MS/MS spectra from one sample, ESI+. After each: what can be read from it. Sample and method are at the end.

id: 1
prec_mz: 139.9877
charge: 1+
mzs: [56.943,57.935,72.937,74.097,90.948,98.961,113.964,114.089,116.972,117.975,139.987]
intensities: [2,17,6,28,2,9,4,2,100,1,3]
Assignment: Likely inorganic or metal-containing ion. This scan alone may not settle the call. Confidence 0.78. RT 508 s.

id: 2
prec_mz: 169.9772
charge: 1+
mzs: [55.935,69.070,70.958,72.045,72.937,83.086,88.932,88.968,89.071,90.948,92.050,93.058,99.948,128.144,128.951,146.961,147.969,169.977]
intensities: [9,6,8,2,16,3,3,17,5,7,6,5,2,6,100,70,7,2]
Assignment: Likely inorganic or metal-containing ion. Confidence 0.80. RT 508 s.

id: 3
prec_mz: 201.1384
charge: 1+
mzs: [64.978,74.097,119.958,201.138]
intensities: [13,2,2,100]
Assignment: Tentative composition C13H17N2+. This scan alone may not settle the call. RT 509 s.

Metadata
Instrument: Q Exactive
Study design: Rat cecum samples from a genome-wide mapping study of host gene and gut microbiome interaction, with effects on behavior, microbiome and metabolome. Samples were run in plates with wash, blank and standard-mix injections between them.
Run type: blank
Method: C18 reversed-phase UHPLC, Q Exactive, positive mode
Study: SEED - Rat Cecum
